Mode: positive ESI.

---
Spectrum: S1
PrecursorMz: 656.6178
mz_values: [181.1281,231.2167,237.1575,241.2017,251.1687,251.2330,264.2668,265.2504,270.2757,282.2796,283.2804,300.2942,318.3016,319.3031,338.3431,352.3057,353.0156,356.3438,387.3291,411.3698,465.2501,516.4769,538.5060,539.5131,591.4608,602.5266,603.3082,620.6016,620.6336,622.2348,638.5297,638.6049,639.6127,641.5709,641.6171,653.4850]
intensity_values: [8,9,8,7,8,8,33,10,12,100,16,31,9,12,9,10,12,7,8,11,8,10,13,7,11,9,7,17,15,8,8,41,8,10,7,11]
C40H82NO5+; most likely C40H81NO5 as [M+H]+. No structure assigned. Eluted at 9.7 min.

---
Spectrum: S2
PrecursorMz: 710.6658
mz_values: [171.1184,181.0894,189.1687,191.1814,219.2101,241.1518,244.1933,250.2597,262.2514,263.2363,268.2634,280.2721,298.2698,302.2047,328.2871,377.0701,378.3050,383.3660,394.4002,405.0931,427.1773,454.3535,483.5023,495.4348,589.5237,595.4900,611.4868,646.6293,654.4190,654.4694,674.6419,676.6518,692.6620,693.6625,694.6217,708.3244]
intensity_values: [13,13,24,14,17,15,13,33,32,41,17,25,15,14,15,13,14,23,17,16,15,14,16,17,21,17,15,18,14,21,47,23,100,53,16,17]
Ion formula C44H88NO5+; adduct and structure open. Eluted at 9.9 min.

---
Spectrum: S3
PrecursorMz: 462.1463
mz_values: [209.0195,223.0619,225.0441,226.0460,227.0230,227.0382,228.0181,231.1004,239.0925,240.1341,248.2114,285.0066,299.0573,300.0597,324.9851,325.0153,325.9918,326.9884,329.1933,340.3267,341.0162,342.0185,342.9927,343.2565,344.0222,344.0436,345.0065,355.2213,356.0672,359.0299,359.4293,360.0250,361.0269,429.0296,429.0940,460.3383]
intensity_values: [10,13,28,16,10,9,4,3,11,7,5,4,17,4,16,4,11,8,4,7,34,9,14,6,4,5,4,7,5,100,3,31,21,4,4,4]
Likely siloxane background ion. Eluted at 10.1 min.

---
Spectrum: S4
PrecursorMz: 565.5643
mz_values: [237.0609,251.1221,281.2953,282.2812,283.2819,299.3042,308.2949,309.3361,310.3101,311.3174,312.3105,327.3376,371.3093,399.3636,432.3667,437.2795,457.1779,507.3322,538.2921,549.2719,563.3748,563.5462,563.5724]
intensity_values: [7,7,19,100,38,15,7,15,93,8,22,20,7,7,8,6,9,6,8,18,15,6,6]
Ion formula C36H73N2O2+; adduct and structure open. A better scan would help confirm this. Eluted at 10.0 min.

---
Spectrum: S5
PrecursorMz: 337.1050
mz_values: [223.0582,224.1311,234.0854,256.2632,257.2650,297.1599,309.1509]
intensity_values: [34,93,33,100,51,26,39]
Ion formula probably C20H17O5+. May be an in-source fragment. Some main peaks are unassigned, so the spectrum may be mixed. Eluted at 9.8 min.

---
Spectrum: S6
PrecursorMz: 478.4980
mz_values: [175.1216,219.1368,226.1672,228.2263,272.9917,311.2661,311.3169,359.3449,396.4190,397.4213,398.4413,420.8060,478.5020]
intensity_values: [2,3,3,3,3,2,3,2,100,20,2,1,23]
Ion formula probably C32H64NO+. Likely class: Fatty Acyls. Eluted at 10.1 min.
Ranked candidates for C32H63NO [M+H]+: CCCCCCCCCCCCCCCCCCCCCCCCCC(=O)NC1CCCCC1 (in silico): 10% | none of these: 90%
Fragment ions: 396.4190 = C26H54NO+ (loss of C6H10) | 478.5020 = C32H64NO+ precursor

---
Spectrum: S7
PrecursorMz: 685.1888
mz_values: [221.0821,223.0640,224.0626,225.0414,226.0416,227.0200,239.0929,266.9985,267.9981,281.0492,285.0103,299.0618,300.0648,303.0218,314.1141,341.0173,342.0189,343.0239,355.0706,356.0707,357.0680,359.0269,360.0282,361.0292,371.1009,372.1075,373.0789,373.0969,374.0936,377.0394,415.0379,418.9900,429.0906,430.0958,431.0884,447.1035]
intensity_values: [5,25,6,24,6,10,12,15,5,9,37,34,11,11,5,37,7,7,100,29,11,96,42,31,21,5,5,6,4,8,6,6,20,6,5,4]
Likely siloxane background ion. Eluted at 9.6 min.

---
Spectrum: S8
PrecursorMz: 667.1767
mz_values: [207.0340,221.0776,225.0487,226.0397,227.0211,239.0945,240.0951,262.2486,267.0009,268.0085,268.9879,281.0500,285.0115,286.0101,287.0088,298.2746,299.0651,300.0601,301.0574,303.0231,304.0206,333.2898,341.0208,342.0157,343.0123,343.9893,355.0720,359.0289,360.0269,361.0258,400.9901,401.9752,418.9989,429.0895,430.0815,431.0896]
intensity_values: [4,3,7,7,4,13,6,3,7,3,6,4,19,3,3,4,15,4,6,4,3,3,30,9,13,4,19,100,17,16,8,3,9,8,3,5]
Likely siloxane background ion. Eluted at 9.6 min.

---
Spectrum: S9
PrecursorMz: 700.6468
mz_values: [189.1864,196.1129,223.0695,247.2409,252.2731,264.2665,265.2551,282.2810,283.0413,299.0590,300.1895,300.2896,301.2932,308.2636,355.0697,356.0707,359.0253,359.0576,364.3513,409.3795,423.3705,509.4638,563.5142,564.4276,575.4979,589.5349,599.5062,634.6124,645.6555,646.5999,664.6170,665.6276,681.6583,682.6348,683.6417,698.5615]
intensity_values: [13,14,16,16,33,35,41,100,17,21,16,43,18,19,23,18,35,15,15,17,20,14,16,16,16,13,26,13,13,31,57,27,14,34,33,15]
Ion formula probably C42H86NO6+. Eluted at 9.9 min.

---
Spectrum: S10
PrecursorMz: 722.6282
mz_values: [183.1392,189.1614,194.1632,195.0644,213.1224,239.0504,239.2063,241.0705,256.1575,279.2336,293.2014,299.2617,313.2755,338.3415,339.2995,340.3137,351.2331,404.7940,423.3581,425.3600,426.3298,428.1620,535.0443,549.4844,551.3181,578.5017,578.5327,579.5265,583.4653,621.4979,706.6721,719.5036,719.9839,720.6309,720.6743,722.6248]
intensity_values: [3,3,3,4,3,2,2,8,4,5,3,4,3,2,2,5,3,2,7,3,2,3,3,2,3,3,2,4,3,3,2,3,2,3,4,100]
Ion formula probably C44H84NO6+. Eluted at 10.0 min.

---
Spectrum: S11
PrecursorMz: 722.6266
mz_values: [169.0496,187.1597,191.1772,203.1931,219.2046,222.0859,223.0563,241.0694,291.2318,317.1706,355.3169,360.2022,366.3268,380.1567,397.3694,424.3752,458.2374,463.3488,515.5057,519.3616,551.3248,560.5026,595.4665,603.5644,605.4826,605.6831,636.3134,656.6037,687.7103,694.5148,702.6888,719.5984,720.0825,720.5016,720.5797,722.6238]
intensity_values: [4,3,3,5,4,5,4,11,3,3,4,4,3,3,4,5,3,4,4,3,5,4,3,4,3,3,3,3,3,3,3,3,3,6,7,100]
Ion formula probably C42H85NNaO6+. This ion alone may not settle the call. Eluted at 10.0 min.

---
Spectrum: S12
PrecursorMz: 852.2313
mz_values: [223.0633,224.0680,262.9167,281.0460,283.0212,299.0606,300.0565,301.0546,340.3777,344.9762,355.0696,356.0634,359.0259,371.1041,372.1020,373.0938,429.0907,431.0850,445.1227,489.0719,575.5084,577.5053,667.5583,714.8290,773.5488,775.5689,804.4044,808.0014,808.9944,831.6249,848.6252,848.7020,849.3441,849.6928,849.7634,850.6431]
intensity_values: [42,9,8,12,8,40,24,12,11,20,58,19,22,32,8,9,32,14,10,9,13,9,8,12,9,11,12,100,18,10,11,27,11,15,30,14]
Likely siloxane background ion. A better scan would help confirm this. Eluted at 9.7 min.

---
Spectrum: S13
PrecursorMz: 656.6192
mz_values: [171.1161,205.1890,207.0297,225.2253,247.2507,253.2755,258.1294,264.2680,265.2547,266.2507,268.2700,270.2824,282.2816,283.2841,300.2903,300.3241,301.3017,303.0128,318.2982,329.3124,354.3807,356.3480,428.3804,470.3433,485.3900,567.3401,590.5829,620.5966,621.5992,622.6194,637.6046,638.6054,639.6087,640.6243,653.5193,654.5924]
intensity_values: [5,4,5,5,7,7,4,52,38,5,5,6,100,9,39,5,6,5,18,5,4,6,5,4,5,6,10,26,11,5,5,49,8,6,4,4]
Ion formula C40H82NO5+; adduct and structure open. A better scan would help confirm this. Eluted at 9.7 min.

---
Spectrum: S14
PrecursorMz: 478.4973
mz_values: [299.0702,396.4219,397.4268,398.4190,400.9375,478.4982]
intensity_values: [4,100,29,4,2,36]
Ion formula probably C32H64NO+. A better scan would help confirm this. Eluted at 10.1 min.

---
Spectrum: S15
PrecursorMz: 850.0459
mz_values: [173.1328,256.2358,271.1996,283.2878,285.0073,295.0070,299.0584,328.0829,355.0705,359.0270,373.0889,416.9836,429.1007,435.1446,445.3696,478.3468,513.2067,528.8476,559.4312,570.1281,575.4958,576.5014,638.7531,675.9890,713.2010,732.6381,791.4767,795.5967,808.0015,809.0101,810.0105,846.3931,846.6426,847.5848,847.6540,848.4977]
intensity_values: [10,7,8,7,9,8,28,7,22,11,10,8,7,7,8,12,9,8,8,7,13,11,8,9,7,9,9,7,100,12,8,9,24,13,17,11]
Precursor loses C3H6 to 808.0015. Eluted at 9.6 min.

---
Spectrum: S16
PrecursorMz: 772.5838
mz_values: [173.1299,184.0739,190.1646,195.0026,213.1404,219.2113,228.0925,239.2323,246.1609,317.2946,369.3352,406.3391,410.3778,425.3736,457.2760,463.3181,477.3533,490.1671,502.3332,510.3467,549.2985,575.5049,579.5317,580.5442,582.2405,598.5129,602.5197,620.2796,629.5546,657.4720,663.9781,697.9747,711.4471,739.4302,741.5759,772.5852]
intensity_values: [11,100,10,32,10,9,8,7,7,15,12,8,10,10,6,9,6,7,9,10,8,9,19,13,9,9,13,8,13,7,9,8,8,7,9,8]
Ion formula probably C43H83NO8P+. Likely class: Glycerophospholipids. Eluted at 9.7 min.
Fragment ions: 184.0739 = C5H15NO4P+ | 219.2113 = C16H27+ | 369.3352 = C23H45O3+ | 410.3778 = C29H48N+ | 463.3181 = C24H48O6P+ | 575.5049 = C37H67O4+ (loss of C6H16NO4P) | 579.5317 = C37H71O4+ (loss of C6H12NO4P) | 580.5442 = C40H70NO+ (loss of C3H13O7P) | 772.5852 = C43H83NO8P+ precursor

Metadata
Instrument: maXis
Study design: Fungus garden samples from the ant Trachymyrmex septentrionalis were collected at several sites and extracted for untargeted LC-MS/MS. The data serve as a test set for the Network Annotation Propagation tool, with no experimental comparison.
Sample metadata: method: C18 reversed phase, ESI, maXis Q-TOF; run type: blank
Data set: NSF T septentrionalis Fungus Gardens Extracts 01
